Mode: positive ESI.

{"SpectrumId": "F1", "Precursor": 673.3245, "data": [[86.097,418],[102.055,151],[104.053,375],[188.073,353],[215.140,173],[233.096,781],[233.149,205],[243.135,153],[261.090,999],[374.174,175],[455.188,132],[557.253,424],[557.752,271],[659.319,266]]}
Small ions: 102.055 C4H8NO2+, 86.097 C5H12N+. Formula: undetermined. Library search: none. RT 3.5 min.

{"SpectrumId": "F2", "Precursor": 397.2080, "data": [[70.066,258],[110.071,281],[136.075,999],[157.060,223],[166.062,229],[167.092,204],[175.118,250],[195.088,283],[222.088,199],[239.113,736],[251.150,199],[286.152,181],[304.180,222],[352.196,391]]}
Losses from the precursor: C6H10O4 to 251.150. Small ions: 157.060 C6H9N2O3+, 136.075 C8H10NO+. Formula: undetermined. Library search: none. RT 3.4 min.

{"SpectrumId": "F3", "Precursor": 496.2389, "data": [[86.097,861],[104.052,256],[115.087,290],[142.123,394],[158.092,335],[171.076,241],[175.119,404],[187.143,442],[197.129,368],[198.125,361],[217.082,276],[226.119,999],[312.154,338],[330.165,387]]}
Small ions: 171.076 C7H11N2O3+, 158.092 C6H12N3O2+, 142.123 C8H16NO+, 115.087 C5H11N2O+, 86.097 C5H12N+. Formula: undetermined. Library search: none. RT 3.5 min.

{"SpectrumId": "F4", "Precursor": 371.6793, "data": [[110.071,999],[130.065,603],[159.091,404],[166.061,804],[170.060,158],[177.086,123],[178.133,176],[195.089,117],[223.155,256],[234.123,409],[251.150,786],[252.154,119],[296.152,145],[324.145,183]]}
Small ions: 159.091 C10H11N2+, 130.065 C9H8N+, 110.071 C5H8N3+. Formula: undetermined. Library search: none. RT 3.4 min.

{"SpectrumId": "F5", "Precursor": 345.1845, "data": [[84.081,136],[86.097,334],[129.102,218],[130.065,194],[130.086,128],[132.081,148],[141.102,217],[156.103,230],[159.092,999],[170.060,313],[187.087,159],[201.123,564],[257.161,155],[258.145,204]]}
Small ions: 159.092 C10H11N2+, 132.081 C9H10N+, 130.086 C6H12NO2+, 130.065 C9H8N+, 129.102 C6H13N2O+, 86.097 C5H12N+, 84.081 C5H10N+. Formula candidates: C16H29N2O4S+ (78% of fragment height). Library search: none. RT 3.4 min.

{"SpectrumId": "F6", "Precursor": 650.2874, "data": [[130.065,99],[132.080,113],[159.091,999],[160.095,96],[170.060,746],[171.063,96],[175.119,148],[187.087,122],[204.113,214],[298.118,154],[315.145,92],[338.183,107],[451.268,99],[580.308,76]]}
Small ions: 159.091 C10H11N2+, 132.080 C9H10N+, 130.065 C9H8N+. Formula: undetermined. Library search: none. RT 3.5 min.

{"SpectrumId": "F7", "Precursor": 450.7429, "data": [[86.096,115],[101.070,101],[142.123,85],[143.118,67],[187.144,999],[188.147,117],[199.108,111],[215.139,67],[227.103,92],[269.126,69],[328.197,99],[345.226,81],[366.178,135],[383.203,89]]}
Small ions: 143.118 C7H15N2O+, 142.123 C8H16NO+, 101.070 C4H9N2O+, 86.096 C5H12N+. Formula: undetermined. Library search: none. RT 3.5 min.

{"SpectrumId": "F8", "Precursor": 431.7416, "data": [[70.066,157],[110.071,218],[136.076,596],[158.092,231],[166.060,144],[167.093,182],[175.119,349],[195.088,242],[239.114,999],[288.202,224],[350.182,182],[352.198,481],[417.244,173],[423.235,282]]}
Small ions: 166.060 C7H8N3O2+, 158.092 C6H12N3O2+, 136.076 C8H10NO+, 110.071 C5H8N3+, 70.066 C4H8N+. Formula: undetermined. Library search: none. RT 3.4 min.

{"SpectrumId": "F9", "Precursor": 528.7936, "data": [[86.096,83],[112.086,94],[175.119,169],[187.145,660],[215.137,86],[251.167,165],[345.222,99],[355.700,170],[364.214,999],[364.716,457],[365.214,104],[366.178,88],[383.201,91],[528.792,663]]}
Small ions: 86.096 C5H12N+. Formula: undetermined. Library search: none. RT 3.3 min.

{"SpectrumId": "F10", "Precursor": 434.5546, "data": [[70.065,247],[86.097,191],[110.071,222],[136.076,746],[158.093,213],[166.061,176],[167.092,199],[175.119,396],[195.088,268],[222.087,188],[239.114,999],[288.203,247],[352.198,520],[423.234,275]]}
Small ions: 136.076 C8H10NO+, 110.071 C5H8N3+, 86.097 C5H12N+, 70.065 C4H8N+. Formula: undetermined. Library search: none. RT 3.5 min.

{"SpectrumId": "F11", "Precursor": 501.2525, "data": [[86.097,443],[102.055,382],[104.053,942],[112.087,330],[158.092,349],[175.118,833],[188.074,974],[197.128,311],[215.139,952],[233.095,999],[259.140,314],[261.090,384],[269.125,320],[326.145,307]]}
Small ions: 158.092 C6H12N3O2+, 102.055 C4H8NO2+, 86.097 C5H12N+. Formula: undetermined. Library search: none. RT 3.4 min.

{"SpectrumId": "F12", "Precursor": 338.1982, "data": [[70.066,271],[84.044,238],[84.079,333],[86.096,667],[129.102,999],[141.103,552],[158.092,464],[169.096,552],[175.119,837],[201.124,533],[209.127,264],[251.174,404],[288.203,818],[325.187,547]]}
Small ions: 141.103 C7H13N2O+, 86.096 C5H12N+, 84.044 C4H6NO+. Formula: undetermined. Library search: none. RT 3.3 min.

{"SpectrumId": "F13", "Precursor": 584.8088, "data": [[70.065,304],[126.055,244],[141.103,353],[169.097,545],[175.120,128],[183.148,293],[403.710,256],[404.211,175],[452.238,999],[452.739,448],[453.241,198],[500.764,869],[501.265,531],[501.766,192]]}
Small ions: 141.103 C7H13N2O+, 70.065 C4H8N+. Formula: undetermined. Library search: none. RT 3.4 min.

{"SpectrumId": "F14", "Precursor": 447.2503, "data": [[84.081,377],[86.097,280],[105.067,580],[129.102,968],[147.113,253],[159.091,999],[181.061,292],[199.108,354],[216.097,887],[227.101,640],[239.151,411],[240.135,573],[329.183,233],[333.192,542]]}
Small ions: 159.091 C10H11N2+, 147.113 C6H15N2O2+, 129.102 C6H13N2O+, 86.097 C5H12N+, 84.081 C5H10N+. Formula: undetermined. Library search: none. RT 3.4 min.

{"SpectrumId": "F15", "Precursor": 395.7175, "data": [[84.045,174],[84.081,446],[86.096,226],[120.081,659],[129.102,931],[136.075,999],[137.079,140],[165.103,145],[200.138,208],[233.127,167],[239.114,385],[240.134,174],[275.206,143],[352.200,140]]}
Small ions: 129.102 C6H13N2O+, 120.081 C8H10N+, 86.096 C5H12N+, 84.081 C5H10N+. Formula: undetermined. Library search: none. RT 3.5 min.

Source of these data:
Sample origin: Homo sapiens
Acquired on: maXis
This injection: extract: ethanol-water (9:1); method: C18 reverse phase, positive ESI, Bruker maXis Impact HD; material: blood plasma; clinical group: HIV infection
Title: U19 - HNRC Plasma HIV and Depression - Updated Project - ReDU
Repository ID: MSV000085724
